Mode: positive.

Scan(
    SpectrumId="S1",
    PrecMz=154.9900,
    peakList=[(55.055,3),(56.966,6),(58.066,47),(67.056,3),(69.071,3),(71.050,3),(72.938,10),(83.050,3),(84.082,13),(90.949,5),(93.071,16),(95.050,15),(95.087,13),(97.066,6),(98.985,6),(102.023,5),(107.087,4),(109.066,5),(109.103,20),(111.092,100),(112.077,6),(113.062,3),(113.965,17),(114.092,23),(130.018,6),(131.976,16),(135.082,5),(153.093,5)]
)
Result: Formula: undetermined. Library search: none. RT 274 s.

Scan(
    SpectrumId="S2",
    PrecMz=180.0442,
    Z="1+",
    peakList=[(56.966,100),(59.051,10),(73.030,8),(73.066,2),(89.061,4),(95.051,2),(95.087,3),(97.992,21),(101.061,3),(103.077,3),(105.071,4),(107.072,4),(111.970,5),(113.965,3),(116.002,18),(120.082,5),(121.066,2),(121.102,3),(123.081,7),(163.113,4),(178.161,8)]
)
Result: Likely calcium adduct ion: CaC6H10N3O+. (p = 0.62). RT 275 s.

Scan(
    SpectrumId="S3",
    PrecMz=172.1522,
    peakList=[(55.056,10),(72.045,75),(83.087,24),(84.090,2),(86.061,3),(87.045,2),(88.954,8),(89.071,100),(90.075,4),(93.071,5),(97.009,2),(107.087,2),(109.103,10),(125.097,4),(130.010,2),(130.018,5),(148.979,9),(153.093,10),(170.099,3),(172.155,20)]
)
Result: [M+H]+ of C9H18N2O; best candidate, uncertain: 3-Cyclohexyl-1,1-dimethylurea, CN(C)C(=O)NC1CCCCC1. What was isolated is the M+1 isotope of that ion. (p = 0.62). RT 275 s.

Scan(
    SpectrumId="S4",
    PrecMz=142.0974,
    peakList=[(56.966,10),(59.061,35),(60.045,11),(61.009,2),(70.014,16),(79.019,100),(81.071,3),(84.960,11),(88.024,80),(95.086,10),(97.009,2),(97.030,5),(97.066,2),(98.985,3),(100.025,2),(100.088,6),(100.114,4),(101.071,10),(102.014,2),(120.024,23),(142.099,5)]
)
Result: Ion C6H12N3O+, likely [M+H]+ of C6H11N3O; structure open. Much of the strong signal is not assigned to this ion. RT 275 s.

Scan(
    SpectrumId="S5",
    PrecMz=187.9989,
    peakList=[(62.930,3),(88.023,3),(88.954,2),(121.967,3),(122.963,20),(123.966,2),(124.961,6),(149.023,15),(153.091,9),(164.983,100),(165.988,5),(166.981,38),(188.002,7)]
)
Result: Reads as inorganic or metal-containing ion. (p = 0.80). RT 277 s.

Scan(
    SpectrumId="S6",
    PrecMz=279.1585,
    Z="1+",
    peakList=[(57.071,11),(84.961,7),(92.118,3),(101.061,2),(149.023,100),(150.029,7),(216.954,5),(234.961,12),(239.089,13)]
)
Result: Ion C16H23O4+, likely [M+H]+ of C16H22O4; structure open. Likely class: Benzene and substituted derivatives. (p = 0.87). RT 277 s.
Structure candidates for C16H22O4 [M+H]+, most likely first: Dibutyl phthalate, CCCCOC(=O)c1ccccc1C(=O)OCCCC: 44%; Diisobutyl phthalate, CC(C)COC(=O)c1ccccc1C(=O)OCC(C)C: 10%; other: 46%
Fragment ions: 57.071 = C4H9+; 149.023 = C8H5O3+

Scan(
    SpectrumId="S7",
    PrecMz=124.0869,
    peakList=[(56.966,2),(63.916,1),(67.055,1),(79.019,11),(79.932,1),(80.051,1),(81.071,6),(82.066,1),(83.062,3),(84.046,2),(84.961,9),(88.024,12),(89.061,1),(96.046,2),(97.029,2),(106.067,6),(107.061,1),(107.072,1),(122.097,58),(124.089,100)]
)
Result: Best ion formula, uncertain: C6H10N3+. RT 278 s.

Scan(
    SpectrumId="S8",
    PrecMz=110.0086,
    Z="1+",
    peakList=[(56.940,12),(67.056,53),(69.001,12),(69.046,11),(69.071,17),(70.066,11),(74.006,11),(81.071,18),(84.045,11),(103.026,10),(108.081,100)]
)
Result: Formula: undetermined. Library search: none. RT 279 s.

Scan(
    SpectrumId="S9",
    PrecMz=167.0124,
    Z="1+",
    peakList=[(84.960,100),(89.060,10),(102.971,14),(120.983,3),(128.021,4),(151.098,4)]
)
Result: Reads as inorganic or metal-containing ion. (p = 0.80). RT 279 s.

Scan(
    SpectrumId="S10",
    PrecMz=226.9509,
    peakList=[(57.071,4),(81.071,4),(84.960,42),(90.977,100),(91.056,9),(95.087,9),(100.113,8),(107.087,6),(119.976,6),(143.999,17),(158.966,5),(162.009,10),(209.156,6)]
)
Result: Reads as inorganic or metal-containing ion. (p = 0.80). RT 280 s.

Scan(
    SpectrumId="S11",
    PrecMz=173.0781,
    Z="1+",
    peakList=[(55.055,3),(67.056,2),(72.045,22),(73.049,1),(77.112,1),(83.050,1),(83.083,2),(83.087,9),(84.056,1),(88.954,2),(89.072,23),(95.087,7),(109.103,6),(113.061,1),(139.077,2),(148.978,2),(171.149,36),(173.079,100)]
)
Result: Formula: undetermined. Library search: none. RT 281 s.

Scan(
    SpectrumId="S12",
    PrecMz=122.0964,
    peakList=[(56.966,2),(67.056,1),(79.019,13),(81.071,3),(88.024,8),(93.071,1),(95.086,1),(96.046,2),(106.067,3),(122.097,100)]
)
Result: Ion C8H12N+, likely [M+H]+ of C8H11N; structure open. RT 281 s.

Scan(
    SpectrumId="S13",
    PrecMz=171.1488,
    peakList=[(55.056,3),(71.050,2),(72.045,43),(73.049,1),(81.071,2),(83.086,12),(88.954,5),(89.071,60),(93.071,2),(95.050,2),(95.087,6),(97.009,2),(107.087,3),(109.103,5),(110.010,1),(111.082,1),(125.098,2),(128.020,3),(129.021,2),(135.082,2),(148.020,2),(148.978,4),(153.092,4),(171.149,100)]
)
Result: Ion C9H19N2O+, likely [M+H]+ of C9H18N2O; structure open. (p = 0.90). RT 281 s.
Structure candidates for C9H18N2O [M+H]+, most likely first: 3-Cyclohexyl-1,1-dimethylurea, CN(C)C(=O)NC1CCCCC1: 48%; other: 52%
Fragment ions: 55.056 = C4H7+; 72.045 = C3H6NO+ loss of C6H13N; 83.086 = C6H11+ loss of C3H8N2O; 89.071 = C3H9N2O+ loss of C6H10; 93.071 = C7H9+ loss of C2H10N2O; 95.087 = C7H11+ loss of C2H8N2O; 107.087 = C8H11+ loss of CH8N2O; 109.103 = C8H13+ loss of CH6N2O; 171.149 = C9H19N2O+ (precursor)

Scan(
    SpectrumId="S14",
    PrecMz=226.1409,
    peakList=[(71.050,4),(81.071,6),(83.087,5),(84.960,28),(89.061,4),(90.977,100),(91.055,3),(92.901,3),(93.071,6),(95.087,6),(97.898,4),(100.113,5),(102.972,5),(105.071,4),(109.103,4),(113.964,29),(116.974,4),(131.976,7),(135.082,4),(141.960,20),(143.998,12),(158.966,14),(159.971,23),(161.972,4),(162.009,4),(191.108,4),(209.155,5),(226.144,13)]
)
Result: Best ion formula, uncertain: C10H21NNaO3+. Another ion of the same compound would help confirm this. Much of the strong signal is not assigned to this ion. RT 282 s.

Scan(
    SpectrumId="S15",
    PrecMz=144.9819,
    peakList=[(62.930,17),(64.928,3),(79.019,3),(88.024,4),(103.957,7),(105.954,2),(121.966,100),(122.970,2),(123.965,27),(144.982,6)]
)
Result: Reads as inorganic or metal-containing ion. (p = 0.80). RT 282 s.

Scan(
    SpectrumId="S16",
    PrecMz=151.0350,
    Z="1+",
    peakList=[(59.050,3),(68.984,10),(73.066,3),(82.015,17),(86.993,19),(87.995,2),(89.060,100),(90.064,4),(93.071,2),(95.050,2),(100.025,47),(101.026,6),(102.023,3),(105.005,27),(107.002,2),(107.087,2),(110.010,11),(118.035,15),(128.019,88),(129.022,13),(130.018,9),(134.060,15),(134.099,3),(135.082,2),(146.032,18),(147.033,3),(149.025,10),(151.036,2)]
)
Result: Likely magnesium adduct ion: MgC5H7N2O2+. (p = 0.60). RT 282 s.

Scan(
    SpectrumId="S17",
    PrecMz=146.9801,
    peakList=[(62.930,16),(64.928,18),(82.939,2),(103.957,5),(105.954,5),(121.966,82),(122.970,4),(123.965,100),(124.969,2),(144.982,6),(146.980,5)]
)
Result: Reads as inorganic or metal-containing ion. (p = 0.80). RT 282 s.

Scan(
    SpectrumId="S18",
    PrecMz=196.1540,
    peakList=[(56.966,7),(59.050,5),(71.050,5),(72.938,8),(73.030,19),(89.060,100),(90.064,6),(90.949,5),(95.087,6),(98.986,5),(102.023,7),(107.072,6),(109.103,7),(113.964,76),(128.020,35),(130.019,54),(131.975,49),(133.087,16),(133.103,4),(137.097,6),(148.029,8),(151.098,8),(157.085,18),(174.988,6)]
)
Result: Ion C8H22NO4+, likely [M+NH4]+ of C8H18O4; structure open. Much of the strong signal is not assigned to this ion. RT 283 s.

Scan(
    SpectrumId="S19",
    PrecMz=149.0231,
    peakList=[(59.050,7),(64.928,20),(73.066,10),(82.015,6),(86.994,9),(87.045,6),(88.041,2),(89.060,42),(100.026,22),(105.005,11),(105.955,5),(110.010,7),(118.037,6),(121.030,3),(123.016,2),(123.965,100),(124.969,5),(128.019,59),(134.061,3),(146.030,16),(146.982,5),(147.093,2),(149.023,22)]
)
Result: Formula: undetermined. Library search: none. RT 284 s.

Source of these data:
Organism listed for the study: Law enforcement seizures, Powder
Material: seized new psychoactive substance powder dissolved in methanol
Extract: methanol
Title: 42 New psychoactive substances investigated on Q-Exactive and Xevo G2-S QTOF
